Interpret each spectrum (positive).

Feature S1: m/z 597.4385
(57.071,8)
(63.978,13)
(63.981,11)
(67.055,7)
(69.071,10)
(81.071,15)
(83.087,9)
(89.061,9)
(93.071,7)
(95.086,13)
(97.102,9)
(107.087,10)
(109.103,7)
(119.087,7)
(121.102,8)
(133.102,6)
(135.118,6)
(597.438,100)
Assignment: Fragments with one fitting formula: 95.086 C7H11+, 81.071 C6H9+. Retention 476 s.

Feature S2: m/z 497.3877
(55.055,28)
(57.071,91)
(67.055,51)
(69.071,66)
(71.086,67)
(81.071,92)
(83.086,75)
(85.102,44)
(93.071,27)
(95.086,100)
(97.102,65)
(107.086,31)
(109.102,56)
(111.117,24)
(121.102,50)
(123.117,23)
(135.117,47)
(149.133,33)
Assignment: Fragments with one fitting formula: 149.133 C11H17+, 111.117 C8H15+, 109.102 C8H13+, 107.086 C8H11+, 97.102 C7H13+, 95.086 C7H11+, 93.071 C7H9+, 85.102 C6H13+, 83.086 C6H11+, 81.071 C6H9+, 71.086 C5H11+, 69.071 C5H9+, 67.055 C5H7+, 55.055 C4H7+. Retention 478 s.

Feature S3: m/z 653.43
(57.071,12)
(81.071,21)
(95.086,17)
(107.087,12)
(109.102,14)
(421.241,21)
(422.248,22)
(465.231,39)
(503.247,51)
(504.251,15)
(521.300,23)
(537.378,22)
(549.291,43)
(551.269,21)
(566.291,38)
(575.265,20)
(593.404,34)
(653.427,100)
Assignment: Fragments with one fitting formula: 95.086 C7H11+. Retention 482 s.

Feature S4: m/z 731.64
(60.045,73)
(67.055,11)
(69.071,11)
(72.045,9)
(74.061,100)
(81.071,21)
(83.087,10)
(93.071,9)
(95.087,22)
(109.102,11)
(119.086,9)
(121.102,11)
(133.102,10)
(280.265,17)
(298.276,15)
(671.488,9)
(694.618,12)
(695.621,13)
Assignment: Fragments with one fitting formula: 119.086 C9H11+, 109.102 C8H13+, 93.071 C7H9+. Retention 483 s.

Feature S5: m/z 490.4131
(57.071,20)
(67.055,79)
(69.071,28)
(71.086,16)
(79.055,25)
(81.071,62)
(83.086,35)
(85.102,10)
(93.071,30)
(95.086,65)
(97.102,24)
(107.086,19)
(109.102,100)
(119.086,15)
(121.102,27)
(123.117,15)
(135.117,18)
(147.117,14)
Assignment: Fragments with one fitting formula: 147.117 C11H15+, 119.086 C9H11+, 109.102 C8H13+, 107.086 C8H11+, 97.102 C7H13+, 95.086 C7H11+, 93.071 C7H9+, 83.086 C6H11+, 81.071 C6H9+, 79.055 C6H7+, 71.086 C5H11+, 57.071 C4H9+. Retention 486 s.

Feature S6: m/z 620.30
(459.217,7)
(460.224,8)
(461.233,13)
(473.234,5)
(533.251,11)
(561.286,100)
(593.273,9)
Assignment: Unassigned. Retention 495 s.

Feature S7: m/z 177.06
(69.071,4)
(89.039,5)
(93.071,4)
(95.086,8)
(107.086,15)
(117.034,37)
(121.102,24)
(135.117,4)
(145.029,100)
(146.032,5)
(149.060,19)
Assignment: Fragments with one fitting formula: 95.086 C7H11+. Retention 500 s.

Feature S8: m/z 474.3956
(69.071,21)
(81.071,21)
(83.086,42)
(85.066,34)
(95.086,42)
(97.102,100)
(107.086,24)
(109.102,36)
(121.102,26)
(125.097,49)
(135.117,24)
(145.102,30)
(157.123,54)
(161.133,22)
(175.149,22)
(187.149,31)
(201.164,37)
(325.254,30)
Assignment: Fragments with one fitting formula: 161.133 C12H17+, 157.123 C9H17O2+, 145.102 C11H13+, 125.097 C8H13O+, 109.102 C8H13+, 107.086 C8H11+, 97.102 C7H13+, 95.086 C7H11+, 85.066 C5H9O+, 83.086 C6H11+, 81.071 C6H9+, 69.071 C5H9+. Retention 504 s.

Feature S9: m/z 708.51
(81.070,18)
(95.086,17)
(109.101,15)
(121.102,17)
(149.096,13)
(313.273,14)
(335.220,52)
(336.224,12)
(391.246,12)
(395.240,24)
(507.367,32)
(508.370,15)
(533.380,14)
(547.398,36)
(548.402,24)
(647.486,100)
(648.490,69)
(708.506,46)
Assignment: C39H72NaO9+; most likely C39H72O9 as [M+Na]+. No structure assigned. What was isolated is the M+1 isotope of that ion. Retention 511 s.

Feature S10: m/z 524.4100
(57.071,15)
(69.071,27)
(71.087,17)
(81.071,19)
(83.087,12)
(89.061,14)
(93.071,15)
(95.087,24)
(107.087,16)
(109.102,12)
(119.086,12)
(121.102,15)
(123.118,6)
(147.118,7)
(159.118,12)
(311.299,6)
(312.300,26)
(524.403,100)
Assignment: Fragments with one fitting formula: 147.118 C11H15+, 119.086 C9H11+, 107.087 C8H11+. Retention 512 s.

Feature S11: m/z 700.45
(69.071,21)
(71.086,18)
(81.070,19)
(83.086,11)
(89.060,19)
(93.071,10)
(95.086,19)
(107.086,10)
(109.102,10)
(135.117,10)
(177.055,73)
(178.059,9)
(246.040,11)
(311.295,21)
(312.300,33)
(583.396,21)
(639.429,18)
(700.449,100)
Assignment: Fragments with one fitting formula: 109.102 C8H13+, 107.086 C8H11+, 95.086 C7H11+, 93.071 C7H9+, 89.060 C4H9O2+, 83.086 C6H11+, 81.070 C6H9+, 71.086 C5H11+, 69.071 C5H9+. Commonly read as 89.060 (polyethylene glycol unit), though other structures fit. Retention 524 s.

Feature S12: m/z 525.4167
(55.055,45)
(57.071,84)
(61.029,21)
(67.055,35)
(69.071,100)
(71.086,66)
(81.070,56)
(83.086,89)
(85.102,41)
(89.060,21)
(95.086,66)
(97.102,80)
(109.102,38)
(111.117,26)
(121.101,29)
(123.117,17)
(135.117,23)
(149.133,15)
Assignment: Fragments with one fitting formula: 149.133 C11H17+, 111.117 C8H15+, 109.102 C8H13+, 97.102 C7H13+, 95.086 C7H11+, 89.060 C4H9O2+, 85.102 C6H13+, 83.086 C6H11+, 81.070 C6H9+, 71.086 C5H11+, 69.071 C5H9+, 67.055 C5H7+, 61.029 C2H5O2+, 57.071 C4H9+, 55.055 C4H7+. Commonly read as 89.060 (polyethylene glycol unit), though other structures fit. Retention 524 s.

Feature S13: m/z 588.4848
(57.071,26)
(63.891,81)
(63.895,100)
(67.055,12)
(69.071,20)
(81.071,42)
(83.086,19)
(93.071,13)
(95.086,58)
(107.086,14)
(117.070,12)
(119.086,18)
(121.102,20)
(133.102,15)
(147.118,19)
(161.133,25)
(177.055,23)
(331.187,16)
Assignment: Fragments with one fitting formula: 161.133 C12H17+, 147.118 C11H15+, 119.086 C9H11+, 117.070 C9H9+, 107.086 C8H11+, 95.086 C7H11+, 93.071 C7H9+, 83.086 C6H11+, 81.071 C6H9+, 69.071 C5H9+, 67.055 C5H7+, 57.071 C4H9+. Retention 525 s.

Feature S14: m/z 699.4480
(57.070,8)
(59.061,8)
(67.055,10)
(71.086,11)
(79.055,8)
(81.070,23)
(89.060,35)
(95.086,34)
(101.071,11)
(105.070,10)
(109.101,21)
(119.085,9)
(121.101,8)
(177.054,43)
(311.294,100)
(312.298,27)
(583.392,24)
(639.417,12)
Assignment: Fragments with one fitting formula: 119.085 C9H11+, 109.101 C8H13+, 105.070 C8H9+, 101.071 C4H9N2O+, 95.086 C7H11+, 89.060 C4H9O2+, 81.070 C6H9+, 79.055 C6H7+, 71.086 C5H11+, 67.055 C5H7+, 59.061 C2H7N2+, 57.070 C4H9+. Commonly read as 89.060 (polyethylene glycol unit), though other structures fit. Retention 526 s.

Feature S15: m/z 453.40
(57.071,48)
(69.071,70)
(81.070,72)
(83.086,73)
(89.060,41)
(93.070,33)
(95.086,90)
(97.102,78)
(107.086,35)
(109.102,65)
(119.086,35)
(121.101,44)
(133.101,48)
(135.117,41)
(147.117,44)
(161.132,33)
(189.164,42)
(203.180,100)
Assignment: Fragments with one fitting formula: 161.132 C12H17+, 147.117 C11H15+, 119.086 C9H11+, 109.102 C8H13+, 107.086 C8H11+, 97.102 C7H13+, 95.086 C7H11+, 93.070 C7H9+, 89.060 C4H9O2+, 83.086 C6H11+, 81.070 C6H9+, 69.071 C5H9+, 57.071 C4H9+. Commonly read as 89.060 (polyethylene glycol unit), though other structures fit. Retention 531 s.

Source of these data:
Sample origin: Euphorbiaceae
Instrument: Q-Exactive Plus
Preparation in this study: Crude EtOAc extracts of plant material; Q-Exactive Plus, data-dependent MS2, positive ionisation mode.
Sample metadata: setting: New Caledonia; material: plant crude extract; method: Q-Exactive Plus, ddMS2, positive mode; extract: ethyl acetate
Project: New Caledonian Euphorbiaceae part1
Keywords: euphorbiaceae, new-caledonia
Repository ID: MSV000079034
